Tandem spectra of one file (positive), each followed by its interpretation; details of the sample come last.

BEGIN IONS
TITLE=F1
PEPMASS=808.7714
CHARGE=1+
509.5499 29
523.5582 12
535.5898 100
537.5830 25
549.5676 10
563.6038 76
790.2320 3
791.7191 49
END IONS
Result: Best ion formula, uncertain: C51H102NO5+. This scan alone may not settle the call. Observed at 71.7 min.

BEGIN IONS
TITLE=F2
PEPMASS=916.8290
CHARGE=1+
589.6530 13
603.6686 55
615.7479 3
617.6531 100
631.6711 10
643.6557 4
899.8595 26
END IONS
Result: Best ion formula, uncertain: C58H110NO6+. This scan alone may not settle the call. Observed at 71.7 min.

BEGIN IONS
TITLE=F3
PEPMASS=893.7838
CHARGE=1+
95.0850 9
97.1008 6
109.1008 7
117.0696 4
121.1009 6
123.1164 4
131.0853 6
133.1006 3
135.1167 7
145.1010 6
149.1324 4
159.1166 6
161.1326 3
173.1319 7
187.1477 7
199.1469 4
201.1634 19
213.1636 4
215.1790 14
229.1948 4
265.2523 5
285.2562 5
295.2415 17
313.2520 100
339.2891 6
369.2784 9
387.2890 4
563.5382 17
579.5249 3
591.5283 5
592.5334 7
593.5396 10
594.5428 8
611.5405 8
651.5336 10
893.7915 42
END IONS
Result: Low-mass fragments fit 173.1319 C13H17+, 159.1166 C12H15+, 145.1010 C11H13+, 135.1167 C10H15+, 131.0853 C10H11+, 121.1009 C9H13+, 109.1008 C8H13+, 97.1008 C7H13+, 95.0850 C7H11+. Observed at 71.8 min.

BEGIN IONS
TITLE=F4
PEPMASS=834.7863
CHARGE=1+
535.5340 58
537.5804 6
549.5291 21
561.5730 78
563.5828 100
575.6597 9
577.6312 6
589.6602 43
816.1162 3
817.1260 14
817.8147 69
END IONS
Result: Best ion formula, uncertain: C53H104NO5+. This scan alone may not settle the call. Observed at 71.8 min.

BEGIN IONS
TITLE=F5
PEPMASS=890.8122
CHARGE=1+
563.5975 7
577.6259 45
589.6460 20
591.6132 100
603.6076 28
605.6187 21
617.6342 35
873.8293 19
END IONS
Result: Best ion formula, uncertain: C56H108NO6+. Observed at 71.7 min.

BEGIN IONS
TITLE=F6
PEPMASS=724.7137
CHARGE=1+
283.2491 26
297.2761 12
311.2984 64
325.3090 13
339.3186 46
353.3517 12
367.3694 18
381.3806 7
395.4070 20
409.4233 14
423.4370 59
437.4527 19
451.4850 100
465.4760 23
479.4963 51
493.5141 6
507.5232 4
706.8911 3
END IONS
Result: Best ion formula, uncertain: C46H94NO4+. Observed at 71.9 min.

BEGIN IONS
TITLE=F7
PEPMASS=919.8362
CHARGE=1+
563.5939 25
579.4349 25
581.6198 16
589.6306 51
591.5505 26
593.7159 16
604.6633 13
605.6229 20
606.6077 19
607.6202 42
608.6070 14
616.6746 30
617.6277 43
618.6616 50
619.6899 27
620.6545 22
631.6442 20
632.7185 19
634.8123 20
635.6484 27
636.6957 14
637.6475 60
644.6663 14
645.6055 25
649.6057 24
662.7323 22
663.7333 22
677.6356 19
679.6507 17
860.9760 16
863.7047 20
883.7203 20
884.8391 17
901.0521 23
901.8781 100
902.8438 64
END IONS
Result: Best ion formula, uncertain: C57H111N2O6+. This ion alone may not settle the call. Observed at 71.9 min.

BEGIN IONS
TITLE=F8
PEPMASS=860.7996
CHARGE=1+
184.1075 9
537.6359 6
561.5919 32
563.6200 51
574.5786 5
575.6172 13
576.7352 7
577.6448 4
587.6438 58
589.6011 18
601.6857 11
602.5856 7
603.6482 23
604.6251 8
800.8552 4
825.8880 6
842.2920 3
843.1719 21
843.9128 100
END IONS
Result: Best ion formula, uncertain: C55H106NO5+. This scan alone may not settle the call. Observed at 72.0 min.

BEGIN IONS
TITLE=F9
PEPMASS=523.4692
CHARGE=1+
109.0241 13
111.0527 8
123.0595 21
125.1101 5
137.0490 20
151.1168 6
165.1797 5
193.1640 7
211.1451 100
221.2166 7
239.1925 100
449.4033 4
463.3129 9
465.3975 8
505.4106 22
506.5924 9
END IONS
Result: Composition C33H63O4+; not identified further. This scan alone may not settle the call. Observed at 71.8 min.

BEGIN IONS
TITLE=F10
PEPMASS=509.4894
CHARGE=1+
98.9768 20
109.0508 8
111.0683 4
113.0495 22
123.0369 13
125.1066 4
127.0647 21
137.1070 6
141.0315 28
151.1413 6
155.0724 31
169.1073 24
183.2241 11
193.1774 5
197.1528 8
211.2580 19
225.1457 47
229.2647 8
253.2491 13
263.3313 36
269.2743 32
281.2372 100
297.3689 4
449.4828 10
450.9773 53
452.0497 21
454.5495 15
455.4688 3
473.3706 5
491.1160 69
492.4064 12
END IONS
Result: Best ion formula, uncertain: C33H65O3+. This scan alone may not settle the call. Much of the strong signal is not assigned to this ion. Observed at 71.8 min.

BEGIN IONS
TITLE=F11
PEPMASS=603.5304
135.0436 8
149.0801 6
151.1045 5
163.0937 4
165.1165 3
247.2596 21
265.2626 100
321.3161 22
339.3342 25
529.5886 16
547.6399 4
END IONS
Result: Composition C39H71O4+; not identified further. This scan alone may not settle the call. Much of the strong signal is not assigned to this ion. Observed at 72.0 min.

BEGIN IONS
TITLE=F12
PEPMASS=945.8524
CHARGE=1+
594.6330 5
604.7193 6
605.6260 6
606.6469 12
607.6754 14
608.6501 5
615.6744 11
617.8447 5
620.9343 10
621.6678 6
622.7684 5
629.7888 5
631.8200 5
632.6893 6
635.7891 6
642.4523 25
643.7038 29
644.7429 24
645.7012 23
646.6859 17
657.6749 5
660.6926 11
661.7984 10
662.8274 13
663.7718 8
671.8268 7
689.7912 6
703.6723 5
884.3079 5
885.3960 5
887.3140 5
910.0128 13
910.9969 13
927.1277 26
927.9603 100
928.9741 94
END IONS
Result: Best ion formula, uncertain: C59H113N2O6+. This ion alone may not settle the call. Observed at 72.0 min.

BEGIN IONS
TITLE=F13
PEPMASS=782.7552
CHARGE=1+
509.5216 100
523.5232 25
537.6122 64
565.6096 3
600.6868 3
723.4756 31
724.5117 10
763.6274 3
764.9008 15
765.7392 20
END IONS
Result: Composition C49H100NO5+; not identified further. This scan alone may not settle the call. Observed at 71.8 min.

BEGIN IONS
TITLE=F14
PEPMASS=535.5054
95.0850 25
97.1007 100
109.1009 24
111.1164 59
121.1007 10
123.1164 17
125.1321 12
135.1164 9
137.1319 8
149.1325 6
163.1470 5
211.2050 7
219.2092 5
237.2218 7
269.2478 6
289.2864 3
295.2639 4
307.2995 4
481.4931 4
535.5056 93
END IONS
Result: Best ion formula, uncertain: C35H67O3+. Observed at 71.8 min.
Peak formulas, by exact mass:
95.0850 = C7H11+
97.1007 = C7H13+
109.1009 = C8H13+
111.1164 = C8H15+
121.1007 = C9H13+
123.1164 = C9H15+
125.1321 = C9H17+
135.1164 = C10H15+
137.1319 = C10H17+
149.1325 = C11H17+
163.1470 = C12H19+
211.2050 = C14H27O+
237.2218 = C16H29O+
269.2478 = C17H33O2+
307.2995 = C21H39O+
535.5056 = C35H67O3+ precursor

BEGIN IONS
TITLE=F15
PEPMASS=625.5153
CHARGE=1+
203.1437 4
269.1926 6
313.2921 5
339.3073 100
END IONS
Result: Composition C41H69O4+; not identified further. This scan alone may not settle the call. Observed at 71.6 min.

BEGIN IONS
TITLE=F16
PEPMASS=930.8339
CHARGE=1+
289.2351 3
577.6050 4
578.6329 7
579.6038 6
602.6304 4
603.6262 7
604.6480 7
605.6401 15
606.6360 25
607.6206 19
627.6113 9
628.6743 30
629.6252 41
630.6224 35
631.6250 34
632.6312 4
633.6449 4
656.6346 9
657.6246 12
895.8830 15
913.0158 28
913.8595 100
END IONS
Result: Composition C59H110NO6+; not identified further. What was isolated is the M+2 isotope of that ion. Observed at 71.6 min.

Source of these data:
Source: Homo sapiens
Mass spectrometer: LTQ Orbitrap Velos
Material: Calu-3 2B4 cells
Treatment: MERS-CoV expressing RFP infection
Method: lipidomics, positive mode
Time: 7 hours
Dataset: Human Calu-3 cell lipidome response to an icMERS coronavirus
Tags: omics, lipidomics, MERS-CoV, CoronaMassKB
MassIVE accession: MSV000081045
